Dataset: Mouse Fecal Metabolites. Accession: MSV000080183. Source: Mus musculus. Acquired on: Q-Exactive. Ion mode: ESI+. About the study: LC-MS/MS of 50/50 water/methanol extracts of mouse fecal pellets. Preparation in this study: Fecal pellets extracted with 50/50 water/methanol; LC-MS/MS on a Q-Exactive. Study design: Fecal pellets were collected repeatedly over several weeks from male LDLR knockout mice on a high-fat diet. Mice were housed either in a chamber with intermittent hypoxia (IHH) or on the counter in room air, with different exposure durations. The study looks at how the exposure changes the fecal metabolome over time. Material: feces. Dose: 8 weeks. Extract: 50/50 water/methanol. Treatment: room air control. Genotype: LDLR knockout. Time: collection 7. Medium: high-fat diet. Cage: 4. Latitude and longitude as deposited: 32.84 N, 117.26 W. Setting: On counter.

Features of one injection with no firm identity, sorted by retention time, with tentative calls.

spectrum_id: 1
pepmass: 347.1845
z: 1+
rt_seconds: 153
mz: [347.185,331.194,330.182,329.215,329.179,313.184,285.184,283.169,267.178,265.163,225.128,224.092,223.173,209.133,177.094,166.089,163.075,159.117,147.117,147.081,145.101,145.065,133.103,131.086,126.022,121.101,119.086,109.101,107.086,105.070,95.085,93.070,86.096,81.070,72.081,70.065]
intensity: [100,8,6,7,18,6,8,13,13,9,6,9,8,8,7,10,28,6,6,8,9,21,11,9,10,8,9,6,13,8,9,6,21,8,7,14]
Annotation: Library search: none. No confident formula. Losses from the precursor: CH2O2 + H2O to 283.169. Fragments with one fitting formula: 107.086 C8H11+, 86.096 C5H12N+, 70.065 C4H8N+. Commonly read as 86.096 (leucine or isoleucine immonium), 70.065 (proline immonium), though other structures fit.

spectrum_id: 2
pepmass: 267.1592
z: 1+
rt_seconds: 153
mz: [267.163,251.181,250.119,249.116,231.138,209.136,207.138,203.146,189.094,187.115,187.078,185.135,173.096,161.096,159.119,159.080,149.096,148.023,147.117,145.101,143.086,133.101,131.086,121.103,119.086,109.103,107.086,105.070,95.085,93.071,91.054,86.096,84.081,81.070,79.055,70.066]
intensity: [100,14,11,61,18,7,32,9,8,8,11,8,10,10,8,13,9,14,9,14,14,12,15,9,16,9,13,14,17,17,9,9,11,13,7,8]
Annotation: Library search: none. No confident formula. Losses from the precursor: 2 H2O to 231.138, C2H4O2 to 207.138, C6H10O4 to 121.103. Fragments with one fitting formula: 119.086 C9H11+, 95.085 C7H11+, 93.071 C7H9+.

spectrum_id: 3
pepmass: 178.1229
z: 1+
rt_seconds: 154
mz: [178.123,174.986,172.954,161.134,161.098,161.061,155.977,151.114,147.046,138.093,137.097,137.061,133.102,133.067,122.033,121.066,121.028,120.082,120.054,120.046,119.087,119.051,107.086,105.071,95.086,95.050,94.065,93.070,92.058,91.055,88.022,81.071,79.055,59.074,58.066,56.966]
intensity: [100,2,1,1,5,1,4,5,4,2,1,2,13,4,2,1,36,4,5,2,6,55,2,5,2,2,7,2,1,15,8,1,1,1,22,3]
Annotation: Ion formula C11H16NO+; adduct and structure open. This scan alone may not settle the call.

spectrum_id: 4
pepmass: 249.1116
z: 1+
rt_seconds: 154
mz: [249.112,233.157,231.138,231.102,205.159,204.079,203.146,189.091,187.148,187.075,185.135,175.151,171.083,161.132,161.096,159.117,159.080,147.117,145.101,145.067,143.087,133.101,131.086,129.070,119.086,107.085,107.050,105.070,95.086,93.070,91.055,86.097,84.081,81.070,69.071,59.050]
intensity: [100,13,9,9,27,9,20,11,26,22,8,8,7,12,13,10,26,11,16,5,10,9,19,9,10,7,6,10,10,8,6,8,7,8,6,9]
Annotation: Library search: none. No confident formula. Losses from the precursor: H2O to 231.102, C2H4O2 to 189.091. Fragments with one fitting formula: 161.132 C12H17+, 145.101 C11H13+, 131.086 C10H11+.

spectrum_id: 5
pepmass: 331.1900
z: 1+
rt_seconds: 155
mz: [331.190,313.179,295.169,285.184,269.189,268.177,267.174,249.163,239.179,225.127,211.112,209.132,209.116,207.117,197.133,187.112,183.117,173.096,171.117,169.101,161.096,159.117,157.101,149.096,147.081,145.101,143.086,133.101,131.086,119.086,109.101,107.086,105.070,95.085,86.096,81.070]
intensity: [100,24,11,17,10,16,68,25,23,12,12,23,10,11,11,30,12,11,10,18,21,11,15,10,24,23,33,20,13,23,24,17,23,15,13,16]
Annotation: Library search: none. No confident formula. Losses from the precursor: H2O to 313.179, 2 H2O to 295.169, CH2O2 to 285.184, CH2O2 + H2O to 267.174. Fragments with one fitting formula: 143.086 C11H11+, 109.101 C8H13+, 105.070 C8H9+.

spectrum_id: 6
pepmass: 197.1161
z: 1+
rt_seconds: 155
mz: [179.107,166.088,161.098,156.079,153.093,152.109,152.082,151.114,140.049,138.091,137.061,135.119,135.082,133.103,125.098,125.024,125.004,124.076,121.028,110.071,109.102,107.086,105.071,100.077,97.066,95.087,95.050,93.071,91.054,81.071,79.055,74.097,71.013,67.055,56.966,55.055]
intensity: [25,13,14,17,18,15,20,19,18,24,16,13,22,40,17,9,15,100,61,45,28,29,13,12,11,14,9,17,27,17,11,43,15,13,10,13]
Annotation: Ion formula C11H17O3+; adduct and structure open. This scan alone may not settle the call. Much of the strong signal is not assigned to this ion.

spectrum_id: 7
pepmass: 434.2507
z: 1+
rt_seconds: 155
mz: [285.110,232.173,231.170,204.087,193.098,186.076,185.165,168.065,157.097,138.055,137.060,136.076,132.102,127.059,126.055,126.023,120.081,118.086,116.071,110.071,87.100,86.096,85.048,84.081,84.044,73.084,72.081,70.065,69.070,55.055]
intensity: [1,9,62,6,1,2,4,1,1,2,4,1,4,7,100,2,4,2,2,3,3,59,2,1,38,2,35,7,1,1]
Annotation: C19H36N3O8+; most likely C19H35N3O8 as [M+H]+. No structure assigned. (p = 0.88)

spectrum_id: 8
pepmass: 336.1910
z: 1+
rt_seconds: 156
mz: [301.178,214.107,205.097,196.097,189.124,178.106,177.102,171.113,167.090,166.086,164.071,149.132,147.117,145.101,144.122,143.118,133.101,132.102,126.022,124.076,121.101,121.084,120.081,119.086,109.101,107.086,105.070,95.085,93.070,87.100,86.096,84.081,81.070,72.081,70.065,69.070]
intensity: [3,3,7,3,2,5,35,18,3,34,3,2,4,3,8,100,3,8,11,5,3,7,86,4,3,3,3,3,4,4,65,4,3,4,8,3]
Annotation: [M+H]+ of C17H25N3O4; a weak lead is Gly-Leu-Phe, CC(C)CC(NC(=O)CN)C(=O)NC(Cc1ccccc1)C(=O)O or something close to it. (p = 0.52).
Structure candidates for C17H25N3O4 [M+H]+, most likely first: Gly-Leu-Phe, CC(C)CC(NC(=O)CN)C(=O)NC(Cc1ccccc1)C(=O)O, p=0.29; Gly-Phe-Leu, CC(C)CC(NC(=O)C(Cc1ccccc1)NC(=O)CN)C(=O)O, p=0.05; Gly-Phe-Ile, CCC(C)C(NC(=O)C(Cc1ccccc1)NC(=O)CN)C(=O)O, p=0.05; Gly-Ile-Phe, CCC(C)C(NC(=O)CN)C(=O)NC(Cc1ccccc1)C(=O)O, p=0.05; none of these, p=0.56
